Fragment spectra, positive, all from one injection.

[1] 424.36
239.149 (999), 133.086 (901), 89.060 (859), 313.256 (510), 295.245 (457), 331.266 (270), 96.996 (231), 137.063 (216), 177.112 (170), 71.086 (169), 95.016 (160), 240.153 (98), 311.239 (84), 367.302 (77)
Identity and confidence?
By mass alone: 133.086 C6H13O3+, 89.060 C4H9O2+, 71.086 C5H11+. Commonly read as 133.086 (polyethylene glycol unit), 89.060 (polyethylene glycol unit), though other structures fit. Eluted at 19.8 min.

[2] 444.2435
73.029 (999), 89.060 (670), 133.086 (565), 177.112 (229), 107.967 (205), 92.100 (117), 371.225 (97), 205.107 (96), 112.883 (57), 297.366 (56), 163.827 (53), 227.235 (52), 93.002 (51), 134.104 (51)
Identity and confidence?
By mass alone: 133.086 C6H13O3+, 89.060 C4H9O2+, 73.029 C3H5O2+. Commonly read as 133.086 (polyethylene glycol unit), 89.060 (polyethylene glycol unit), though other structures fit. Eluted at 19.8 min.

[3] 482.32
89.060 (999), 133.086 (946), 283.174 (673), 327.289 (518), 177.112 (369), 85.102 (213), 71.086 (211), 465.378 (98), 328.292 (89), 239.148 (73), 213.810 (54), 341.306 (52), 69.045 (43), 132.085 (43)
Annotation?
By mass alone: 89.060 C4H9O2+, 85.102 C6H13+, 71.086 C5H11+. Commonly read as 89.060 (polyethylene glycol unit), though other structures fit. Eluted at 19.8 min.

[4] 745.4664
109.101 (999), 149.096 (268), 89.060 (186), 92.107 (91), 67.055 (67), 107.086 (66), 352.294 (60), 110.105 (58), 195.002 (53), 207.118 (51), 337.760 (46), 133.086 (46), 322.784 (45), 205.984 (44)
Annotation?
By mass alone: 109.101 C8H13+, 107.086 C8H11+, 89.060 C4H9O2+, 67.055 C5H7+. Commonly read as 89.060 (polyethylene glycol unit), though other structures fit. Eluted at 19.9 min.

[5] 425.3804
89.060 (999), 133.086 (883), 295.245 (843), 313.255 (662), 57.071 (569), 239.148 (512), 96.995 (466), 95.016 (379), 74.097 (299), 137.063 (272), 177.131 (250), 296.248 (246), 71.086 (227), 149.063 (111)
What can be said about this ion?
By mass alone: 133.086 C6H13O3+, 89.060 C4H9O2+, 74.097 C4H12N+. Commonly read as 133.086 (polyethylene glycol unit), 89.060 (polyethylene glycol unit), though other structures fit. Eluted at 19.9 min.

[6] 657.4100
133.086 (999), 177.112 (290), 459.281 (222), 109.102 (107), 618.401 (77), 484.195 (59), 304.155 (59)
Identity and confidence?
By mass alone: 133.086 C6H13O3+, 109.102 C8H13+. Commonly read as 133.086 (polyethylene glycol unit), though other structures fit. Eluted at 19.9 min.

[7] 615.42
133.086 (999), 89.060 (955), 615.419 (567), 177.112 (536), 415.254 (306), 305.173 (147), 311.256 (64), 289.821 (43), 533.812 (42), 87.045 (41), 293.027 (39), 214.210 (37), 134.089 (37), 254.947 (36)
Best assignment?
By mass alone: 133.086 C6H13O3+, 89.060 C4H9O2+. Commonly read as 133.086 (polyethylene glycol unit), 89.060 (polyethylene glycol unit), though other structures fit. Eluted at 20.0 min.

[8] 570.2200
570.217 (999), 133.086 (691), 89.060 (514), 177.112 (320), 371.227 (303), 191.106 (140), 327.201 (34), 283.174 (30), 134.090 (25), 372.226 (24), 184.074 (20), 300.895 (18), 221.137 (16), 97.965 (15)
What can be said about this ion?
By mass alone: 89.060 C4H9O2+. Commonly read as 89.060 (polyethylene glycol unit), though other structures fit. Eluted at 20.2 min.

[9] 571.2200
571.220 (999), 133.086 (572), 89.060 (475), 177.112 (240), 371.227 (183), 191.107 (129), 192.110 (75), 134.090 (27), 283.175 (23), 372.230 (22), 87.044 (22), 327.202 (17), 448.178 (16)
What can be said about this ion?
By mass alone: 133.086 C6H13O3+, 89.060 C4H9O2+. Commonly read as 133.086 (polyethylene glycol unit), 89.060 (polyethylene glycol unit), though other structures fit. Eluted at 20.2 min.

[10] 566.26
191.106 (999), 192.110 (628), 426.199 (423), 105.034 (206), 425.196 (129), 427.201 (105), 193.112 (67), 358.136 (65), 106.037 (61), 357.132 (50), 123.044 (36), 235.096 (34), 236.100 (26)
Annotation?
No confident match or formula. Eluted at 20.3 min.

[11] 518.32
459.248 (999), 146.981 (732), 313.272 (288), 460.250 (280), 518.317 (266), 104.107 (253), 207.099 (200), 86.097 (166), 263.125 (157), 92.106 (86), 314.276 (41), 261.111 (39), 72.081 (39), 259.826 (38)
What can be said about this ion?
By mass alone: 104.107 C5H14NO+, 86.097 C5H12N+. Commonly read as 104.107 (choline), 86.097 (leucine or isoleucine immonium), though other structures fit. Eluted at 20.3 min.

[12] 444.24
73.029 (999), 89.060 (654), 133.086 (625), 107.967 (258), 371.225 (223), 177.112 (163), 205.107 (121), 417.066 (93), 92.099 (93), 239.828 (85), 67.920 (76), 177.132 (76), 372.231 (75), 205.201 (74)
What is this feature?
By mass alone: 133.086 C6H13O3+, 89.060 C4H9O2+, 73.029 C3H5O2+. Commonly read as 133.086 (polyethylene glycol unit), 89.060 (polyethylene glycol unit), though other structures fit. Eluted at 20.3 min.

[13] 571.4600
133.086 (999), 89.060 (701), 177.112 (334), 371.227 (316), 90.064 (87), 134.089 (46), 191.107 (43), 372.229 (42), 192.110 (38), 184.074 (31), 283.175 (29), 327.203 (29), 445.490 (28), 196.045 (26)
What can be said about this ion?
By mass alone: 133.086 C6H13O3+, 89.060 C4H9O2+. Commonly read as 133.086 (polyethylene glycol unit), 89.060 (polyethylene glycol unit), though other structures fit. Eluted at 20.3 min.

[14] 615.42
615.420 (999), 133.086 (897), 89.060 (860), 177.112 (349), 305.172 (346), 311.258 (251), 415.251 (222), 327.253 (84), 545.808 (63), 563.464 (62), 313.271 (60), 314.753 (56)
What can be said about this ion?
By mass alone: 133.086 C6H13O3+, 89.060 C4H9O2+. Commonly read as 133.086 (polyethylene glycol unit), 89.060 (polyethylene glycol unit), though other structures fit. Eluted at 20.5 min.

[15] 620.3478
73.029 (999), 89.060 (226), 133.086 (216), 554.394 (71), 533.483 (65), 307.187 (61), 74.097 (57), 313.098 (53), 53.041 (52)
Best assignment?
By mass alone: 133.086 C6H13O3+, 89.060 C4H9O2+, 74.097 C4H12N+, 73.029 C3H5O2+. Commonly read as 133.086 (polyethylene glycol unit), 89.060 (polyethylene glycol unit), though other structures fit. Eluted at 20.5 min.

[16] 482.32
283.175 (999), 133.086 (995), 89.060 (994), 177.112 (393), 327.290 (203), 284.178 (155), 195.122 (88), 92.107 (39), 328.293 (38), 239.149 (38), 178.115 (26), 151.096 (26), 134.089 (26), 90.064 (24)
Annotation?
By mass alone: 133.086 C6H13O3+, 89.060 C4H9O2+. Commonly read as 133.086 (polyethylene glycol unit), 89.060 (polyethylene glycol unit), though other structures fit. Eluted at 20.6 min.

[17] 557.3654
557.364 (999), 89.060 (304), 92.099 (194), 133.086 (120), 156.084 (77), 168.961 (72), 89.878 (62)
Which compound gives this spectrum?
By mass alone: 133.086 C6H13O3+, 89.060 C4H9O2+. Commonly read as 133.086 (polyethylene glycol unit), 89.060 (polyethylene glycol unit), though other structures fit. Eluted at 20.6 min.

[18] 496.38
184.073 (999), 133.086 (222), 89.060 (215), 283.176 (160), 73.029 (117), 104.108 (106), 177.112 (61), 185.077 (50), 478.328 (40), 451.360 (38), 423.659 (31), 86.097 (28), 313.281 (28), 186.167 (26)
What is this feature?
By mass alone: 133.086 C6H13O3+, 104.108 C5H14NO+, 89.060 C4H9O2+, 73.029 C3H5O2+. Commonly read as 133.086 (polyethylene glycol unit), 89.060 (polyethylene glycol unit), though other structures fit. Eluted at 20.6 min.

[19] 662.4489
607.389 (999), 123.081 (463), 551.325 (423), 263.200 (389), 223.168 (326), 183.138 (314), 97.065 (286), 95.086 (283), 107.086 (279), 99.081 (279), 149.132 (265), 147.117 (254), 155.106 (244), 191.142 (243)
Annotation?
By mass alone: 149.132 C11H17+, 123.081 C8H11O+, 107.086 C8H11+, 99.081 C6H11O+, 97.065 C6H9O+, 95.086 C7H11+. Eluted at 20.7 min.

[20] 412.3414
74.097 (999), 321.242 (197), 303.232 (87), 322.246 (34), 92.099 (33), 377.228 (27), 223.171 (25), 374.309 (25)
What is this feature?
By mass alone: 74.097 C4H12N+. Eluted at 20.8 min.

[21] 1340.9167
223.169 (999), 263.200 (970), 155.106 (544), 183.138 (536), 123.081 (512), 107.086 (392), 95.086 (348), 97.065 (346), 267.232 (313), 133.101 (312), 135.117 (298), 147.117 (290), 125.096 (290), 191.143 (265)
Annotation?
By mass alone: 147.117 C11H15+, 135.117 C10H15+, 133.101 C10H13+, 125.096 C8H13O+, 123.081 C8H11O+, 107.086 C8H11+, 97.065 C6H9O+, 95.086 C7H11+. Eluted at 20.9 min.

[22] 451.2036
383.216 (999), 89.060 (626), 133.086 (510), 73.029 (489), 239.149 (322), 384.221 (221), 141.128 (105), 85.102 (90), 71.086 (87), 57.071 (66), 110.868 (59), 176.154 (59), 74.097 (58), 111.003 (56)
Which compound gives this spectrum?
By mass alone: 141.128 C9H17O+, 89.060 C4H9O2+, 85.102 C6H13+, 74.097 C4H12N+, 73.029 C3H5O2+, 71.086 C5H11+, 57.071 C4H9+. Commonly read as 89.060 (polyethylene glycol unit), though other structures fit. Eluted at 20.9 min.

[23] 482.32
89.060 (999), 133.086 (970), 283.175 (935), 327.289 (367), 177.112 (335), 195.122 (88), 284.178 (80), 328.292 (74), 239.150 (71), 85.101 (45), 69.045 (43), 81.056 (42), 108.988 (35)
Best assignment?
By mass alone: 133.086 C6H13O3+, 89.060 C4H9O2+. Commonly read as 133.086 (polyethylene glycol unit), 89.060 (polyethylene glycol unit), though other structures fit. Eluted at 21.1 min.

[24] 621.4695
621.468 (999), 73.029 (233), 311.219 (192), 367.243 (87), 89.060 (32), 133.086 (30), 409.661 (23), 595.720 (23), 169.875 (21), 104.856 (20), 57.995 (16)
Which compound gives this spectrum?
By mass alone: 133.086 C6H13O3+, 89.060 C4H9O2+, 73.029 C3H5O2+. Eluted at 21.1 min.

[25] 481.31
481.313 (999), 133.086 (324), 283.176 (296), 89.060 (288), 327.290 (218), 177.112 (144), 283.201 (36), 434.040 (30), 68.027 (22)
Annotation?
By mass alone: 133.086 C6H13O3+, 89.060 C4H9O2+. Commonly read as 133.086 (polyethylene glycol unit), 89.060 (polyethylene glycol unit), though other structures fit. Eluted at 21.2 min.

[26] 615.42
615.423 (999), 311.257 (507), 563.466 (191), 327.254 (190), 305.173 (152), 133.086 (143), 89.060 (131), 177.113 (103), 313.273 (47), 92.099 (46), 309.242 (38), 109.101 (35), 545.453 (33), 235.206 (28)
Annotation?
By mass alone: 133.086 C6H13O3+, 109.101 C8H13+, 89.060 C4H9O2+. Commonly read as 133.086 (polyethylene glycol unit), 89.060 (polyethylene glycol unit), though other structures fit. Eluted at 21.2 min.

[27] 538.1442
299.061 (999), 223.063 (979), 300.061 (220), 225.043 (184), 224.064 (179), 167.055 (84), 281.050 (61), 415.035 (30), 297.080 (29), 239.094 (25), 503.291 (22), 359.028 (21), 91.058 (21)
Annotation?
Likely siloxane background ion. Eluted at 21.2 min.

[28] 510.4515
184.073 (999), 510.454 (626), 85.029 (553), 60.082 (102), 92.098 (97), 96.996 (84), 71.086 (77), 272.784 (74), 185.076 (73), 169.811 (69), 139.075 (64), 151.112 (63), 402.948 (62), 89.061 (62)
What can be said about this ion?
By mass alone: 151.112 C10H15O+, 85.029 C4H5O2+. Commonly read as 85.029 (the acylcarnitine marker), though other structures fit. Eluted at 21.2 min.

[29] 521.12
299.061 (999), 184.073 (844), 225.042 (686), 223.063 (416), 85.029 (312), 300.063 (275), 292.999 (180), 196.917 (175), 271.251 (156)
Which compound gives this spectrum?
Likely siloxane background ion. Eluted at 21.3 min.

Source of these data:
Source: Theonella swinhoei
Mass spectrometer: Q Exactive
Preparation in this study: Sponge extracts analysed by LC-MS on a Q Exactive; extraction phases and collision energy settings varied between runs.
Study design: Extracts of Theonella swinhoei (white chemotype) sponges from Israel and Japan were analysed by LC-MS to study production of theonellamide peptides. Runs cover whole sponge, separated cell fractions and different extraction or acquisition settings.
Material: sponge tissue
Title: Theonella swinhoei (white chemotype)
Accession: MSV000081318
